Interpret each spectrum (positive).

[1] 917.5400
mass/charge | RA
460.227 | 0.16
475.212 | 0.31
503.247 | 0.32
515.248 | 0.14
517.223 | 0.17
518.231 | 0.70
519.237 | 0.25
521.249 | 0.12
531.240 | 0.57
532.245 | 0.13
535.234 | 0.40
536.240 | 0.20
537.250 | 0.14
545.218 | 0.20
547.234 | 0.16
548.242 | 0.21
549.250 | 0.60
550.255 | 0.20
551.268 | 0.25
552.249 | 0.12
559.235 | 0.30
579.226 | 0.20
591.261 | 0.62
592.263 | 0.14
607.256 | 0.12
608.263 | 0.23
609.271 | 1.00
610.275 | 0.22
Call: Unassigned. Retention time: 9.5 min.

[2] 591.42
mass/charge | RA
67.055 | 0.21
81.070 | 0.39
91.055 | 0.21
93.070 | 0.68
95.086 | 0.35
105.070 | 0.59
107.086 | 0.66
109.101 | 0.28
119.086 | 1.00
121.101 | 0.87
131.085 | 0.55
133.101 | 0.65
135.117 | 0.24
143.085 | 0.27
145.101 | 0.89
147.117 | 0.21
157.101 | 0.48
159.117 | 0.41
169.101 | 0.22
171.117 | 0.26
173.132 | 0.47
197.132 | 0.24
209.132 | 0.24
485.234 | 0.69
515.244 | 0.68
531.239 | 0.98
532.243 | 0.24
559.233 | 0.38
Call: Small ions: 173.132 C13H17+, 157.101 C12H13+, 145.101 C11H13+, 131.085 C10H11+, 119.086 C9H11+, 107.086 C8H11+, 105.070 C8H9+, 93.070 C7H9+. Retention time: 9.6 min.

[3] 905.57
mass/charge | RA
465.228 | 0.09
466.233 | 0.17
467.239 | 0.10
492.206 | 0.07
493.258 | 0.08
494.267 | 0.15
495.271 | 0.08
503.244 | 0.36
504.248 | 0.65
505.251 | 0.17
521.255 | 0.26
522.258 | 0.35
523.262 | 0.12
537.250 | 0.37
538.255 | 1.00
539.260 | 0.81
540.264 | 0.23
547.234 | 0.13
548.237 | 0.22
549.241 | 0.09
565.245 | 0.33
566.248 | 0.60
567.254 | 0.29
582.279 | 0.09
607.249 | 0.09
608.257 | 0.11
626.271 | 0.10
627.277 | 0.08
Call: [M+H]+ of C55H74N4O7; a weak lead is C=Cc1c(C)c2cc3nc(c4c5nc(cc6[nH]c(cc1[nH]2)c(C)c6CC)C(C)=C5C(=O)OC4(O)C(=O)OC)C(CCC(=O)OCC=C(C)CCCC(C)CCCC(C)CCCC(C)C)C3C or something close to it. Likely class: Tetrapyrroles and derivatives. What was isolated is the M+2 isotope of that ion. Estimated probability 0.54. Retention time: 9.6 min.

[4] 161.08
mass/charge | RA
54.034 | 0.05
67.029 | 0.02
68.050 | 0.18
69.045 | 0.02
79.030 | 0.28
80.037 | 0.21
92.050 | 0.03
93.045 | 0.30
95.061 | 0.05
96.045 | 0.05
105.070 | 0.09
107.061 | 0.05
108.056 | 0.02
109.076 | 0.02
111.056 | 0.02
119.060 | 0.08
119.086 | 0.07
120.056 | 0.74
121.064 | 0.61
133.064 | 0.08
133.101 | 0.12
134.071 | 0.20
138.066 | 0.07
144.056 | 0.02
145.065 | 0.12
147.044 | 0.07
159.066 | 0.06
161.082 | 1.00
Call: Small ions: 107.061 C6H7N2+, 96.045 C5H6NO+, 95.061 C5H7N2+, 93.045 C5H5N2+, 79.030 C4H3N2+, 68.050 C4H6N+, 54.034 C3H4N+. Retention time: 9.6 min.

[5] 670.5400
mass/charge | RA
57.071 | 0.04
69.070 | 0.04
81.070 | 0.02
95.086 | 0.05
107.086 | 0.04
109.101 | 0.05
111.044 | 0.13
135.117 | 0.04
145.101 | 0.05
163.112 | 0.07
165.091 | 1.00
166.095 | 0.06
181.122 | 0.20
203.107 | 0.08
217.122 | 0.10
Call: Small ions: 163.112 C11H15O+, 145.101 C11H13+, 111.044 C6H7O2+. Retention time: 9.4 min.

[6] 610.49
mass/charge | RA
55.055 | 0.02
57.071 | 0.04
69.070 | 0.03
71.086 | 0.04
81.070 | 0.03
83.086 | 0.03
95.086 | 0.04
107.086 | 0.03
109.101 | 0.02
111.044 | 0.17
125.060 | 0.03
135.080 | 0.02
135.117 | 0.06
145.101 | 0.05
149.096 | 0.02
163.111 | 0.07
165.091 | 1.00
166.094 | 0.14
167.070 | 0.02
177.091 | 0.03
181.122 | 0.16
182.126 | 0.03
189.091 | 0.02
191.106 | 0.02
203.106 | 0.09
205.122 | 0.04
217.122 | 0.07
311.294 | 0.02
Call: Small ions: 111.044 C6H7O2+. Retention time: 9.4 min.

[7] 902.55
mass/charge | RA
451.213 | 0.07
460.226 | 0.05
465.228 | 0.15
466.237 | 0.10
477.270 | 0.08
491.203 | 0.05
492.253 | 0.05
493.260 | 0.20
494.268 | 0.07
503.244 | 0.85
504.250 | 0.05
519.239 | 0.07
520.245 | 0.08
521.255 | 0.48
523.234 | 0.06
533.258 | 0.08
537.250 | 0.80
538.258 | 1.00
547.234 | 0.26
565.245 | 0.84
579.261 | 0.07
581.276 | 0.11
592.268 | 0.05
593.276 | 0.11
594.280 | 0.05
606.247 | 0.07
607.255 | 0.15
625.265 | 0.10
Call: Tentative composition C55H73N4O7+. What was isolated is the M+1 isotope of that ion. Estimated probability 0.61. Retention time: 9.5 min.

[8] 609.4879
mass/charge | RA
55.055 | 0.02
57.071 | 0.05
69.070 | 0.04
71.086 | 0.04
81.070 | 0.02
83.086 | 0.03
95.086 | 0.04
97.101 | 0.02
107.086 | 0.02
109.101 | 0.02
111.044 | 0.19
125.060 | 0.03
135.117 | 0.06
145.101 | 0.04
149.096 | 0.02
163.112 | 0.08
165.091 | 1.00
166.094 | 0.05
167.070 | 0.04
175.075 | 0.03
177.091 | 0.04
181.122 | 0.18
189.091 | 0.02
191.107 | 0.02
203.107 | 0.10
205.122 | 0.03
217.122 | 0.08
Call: Small ions: 163.112 C11H15O+, 111.044 C6H7O2+. Retention time: 9.4 min.

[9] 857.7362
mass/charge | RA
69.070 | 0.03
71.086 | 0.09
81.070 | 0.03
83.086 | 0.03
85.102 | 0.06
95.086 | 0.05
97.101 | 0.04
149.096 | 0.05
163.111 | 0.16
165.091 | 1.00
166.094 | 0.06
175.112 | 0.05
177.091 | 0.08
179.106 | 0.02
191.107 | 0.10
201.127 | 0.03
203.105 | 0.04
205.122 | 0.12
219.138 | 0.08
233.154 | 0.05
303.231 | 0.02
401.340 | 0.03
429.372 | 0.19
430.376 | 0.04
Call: Small ions: 149.096 C10H13O+, 95.086 C7H11+, 85.102 C6H13+, 71.086 C5H11+. Retention time: 9.6 min.

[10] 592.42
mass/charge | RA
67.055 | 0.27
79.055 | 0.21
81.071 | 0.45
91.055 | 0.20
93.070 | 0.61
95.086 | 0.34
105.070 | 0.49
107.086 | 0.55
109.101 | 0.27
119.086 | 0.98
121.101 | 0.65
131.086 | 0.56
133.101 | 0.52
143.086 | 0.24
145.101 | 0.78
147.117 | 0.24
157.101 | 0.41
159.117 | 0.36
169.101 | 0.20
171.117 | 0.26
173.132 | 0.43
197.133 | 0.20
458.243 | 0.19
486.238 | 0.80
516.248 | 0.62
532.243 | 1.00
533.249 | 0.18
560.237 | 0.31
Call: Small ions: 173.132 C13H17+, 145.101 C11H13+, 131.086 C10H11+, 119.086 C9H11+, 107.086 C8H11+, 105.070 C8H9+, 93.070 C7H9+, 81.071 C6H9+. Retention time: 9.5 min.

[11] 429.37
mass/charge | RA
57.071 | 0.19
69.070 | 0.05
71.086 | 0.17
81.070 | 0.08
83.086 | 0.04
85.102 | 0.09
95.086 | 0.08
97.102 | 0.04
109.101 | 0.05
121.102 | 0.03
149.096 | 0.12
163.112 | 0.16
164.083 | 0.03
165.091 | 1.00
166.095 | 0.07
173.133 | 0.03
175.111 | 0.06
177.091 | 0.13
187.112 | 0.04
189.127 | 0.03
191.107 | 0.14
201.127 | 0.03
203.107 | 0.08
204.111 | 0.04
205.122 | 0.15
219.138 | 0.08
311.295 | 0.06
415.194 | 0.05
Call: Small ions: 163.112 C11H15O+, 149.096 C10H13O+, 95.086 C7H11+, 85.102 C6H13+, 81.070 C6H9+, 71.086 C5H11+, 69.070 C5H9+, 57.071 C4H9+. Retention time: 9.5 min.

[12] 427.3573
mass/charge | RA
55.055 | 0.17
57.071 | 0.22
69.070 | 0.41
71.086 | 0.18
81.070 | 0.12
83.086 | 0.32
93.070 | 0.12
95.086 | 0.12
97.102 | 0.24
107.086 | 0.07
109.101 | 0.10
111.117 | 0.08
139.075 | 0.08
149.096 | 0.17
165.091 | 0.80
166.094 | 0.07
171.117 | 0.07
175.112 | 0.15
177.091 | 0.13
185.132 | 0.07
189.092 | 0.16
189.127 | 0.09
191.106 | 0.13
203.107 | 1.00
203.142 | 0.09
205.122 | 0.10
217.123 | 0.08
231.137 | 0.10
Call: Small ions: 149.096 C10H13O+, 97.102 C7H13+, 95.086 C7H11+, 93.070 C7H9+, 83.086 C6H11+, 71.086 C5H11+, 69.070 C5H9+, 55.055 C4H7+. Retention time: 9.5 min.

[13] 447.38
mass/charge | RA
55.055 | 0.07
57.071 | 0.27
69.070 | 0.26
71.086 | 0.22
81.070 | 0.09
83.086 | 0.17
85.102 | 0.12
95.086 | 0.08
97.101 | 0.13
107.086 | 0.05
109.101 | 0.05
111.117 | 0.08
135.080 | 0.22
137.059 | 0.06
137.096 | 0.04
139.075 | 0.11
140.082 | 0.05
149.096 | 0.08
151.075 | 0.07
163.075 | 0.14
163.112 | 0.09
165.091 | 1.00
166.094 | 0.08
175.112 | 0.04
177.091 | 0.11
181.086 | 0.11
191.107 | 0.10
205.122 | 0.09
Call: Small ions: 135.080 C9H11O+, 97.101 C7H13+, 85.102 C6H13+, 83.086 C6H11+, 81.070 C6H9+, 71.086 C5H11+, 69.070 C5H9+, 57.071 C4H9+. Retention time: 9.6 min.

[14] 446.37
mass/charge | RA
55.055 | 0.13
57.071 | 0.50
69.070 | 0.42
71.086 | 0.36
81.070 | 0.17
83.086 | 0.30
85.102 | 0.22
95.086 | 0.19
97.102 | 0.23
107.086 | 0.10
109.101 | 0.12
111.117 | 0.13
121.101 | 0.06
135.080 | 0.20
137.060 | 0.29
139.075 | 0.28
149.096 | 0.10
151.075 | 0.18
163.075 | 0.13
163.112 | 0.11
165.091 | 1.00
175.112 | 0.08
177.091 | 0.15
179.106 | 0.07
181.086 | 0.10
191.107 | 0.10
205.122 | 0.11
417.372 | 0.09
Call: Tentative composition C29H49O3+. What was isolated is the M+1 isotope of that ion. Estimated probability 0.84. Retention time: 9.6 min.

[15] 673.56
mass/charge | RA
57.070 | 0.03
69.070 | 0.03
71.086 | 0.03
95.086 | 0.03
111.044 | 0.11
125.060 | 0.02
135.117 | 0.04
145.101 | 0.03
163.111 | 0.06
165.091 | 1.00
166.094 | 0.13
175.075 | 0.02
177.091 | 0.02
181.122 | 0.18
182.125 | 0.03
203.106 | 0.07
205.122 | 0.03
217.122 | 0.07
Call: Small ions: 111.044 C6H7O2+. Retention time: 9.4 min.

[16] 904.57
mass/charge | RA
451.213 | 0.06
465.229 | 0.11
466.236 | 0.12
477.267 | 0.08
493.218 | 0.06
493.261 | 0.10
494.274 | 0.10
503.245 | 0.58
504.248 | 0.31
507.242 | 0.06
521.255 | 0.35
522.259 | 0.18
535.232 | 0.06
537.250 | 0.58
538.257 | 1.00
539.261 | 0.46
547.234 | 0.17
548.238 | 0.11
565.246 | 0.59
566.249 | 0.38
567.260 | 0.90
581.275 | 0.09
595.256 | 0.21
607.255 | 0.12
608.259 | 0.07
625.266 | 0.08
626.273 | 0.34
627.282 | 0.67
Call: C55H75N4O7+; most likely C55H74N4O7 as [M+H]+. No structure assigned. What was isolated is the M+1 isotope of that ion. Estimated probability 0.76. Retention time: 9.4 min.

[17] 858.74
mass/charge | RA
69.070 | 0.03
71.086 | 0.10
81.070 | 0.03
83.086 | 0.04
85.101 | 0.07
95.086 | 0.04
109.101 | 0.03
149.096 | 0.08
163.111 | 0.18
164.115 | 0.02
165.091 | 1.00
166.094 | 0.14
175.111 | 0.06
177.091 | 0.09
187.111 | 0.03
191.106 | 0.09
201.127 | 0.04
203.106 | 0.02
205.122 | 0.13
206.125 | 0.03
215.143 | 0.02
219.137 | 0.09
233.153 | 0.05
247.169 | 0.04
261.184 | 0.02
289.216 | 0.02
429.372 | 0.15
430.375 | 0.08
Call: Small ions: 85.101 C6H13+, 71.086 C5H11+. Retention time: 9.6 min.

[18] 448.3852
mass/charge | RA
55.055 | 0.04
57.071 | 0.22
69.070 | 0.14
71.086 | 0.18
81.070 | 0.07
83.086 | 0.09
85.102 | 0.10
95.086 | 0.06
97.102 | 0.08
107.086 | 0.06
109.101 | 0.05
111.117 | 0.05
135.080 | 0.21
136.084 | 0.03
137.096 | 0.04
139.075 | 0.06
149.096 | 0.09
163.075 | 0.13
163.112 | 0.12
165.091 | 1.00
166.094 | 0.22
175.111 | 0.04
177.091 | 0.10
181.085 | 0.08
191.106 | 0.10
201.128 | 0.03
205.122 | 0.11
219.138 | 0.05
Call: Small ions: 135.080 C9H11O+, 97.102 C7H13+, 85.102 C6H13+, 83.086 C6H11+, 81.070 C6H9+, 71.086 C5H11+, 69.070 C5H9+, 57.071 C4H9+. Retention time: 9.6 min.

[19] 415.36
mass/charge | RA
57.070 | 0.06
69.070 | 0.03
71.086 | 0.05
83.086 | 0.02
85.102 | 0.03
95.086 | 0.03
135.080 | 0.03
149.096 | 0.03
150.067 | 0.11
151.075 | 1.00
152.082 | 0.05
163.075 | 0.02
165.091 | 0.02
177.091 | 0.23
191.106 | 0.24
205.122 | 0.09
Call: Small ions: 57.070 C4H9+. Retention time: 9.4 min.

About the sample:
Species: Euphorbiaceae
Instrument: Q-Exactive Plus
Preparation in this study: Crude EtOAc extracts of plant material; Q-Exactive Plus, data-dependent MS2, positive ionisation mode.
Material: plant crude extract
Extract: ethyl acetate
Setting: New Caledonia
Method: Q-Exactive Plus, ddMS2, positive mode
Title: New Caledonian Euphorbiaceae part1
Tags: euphorbiaceae, new-caledonia
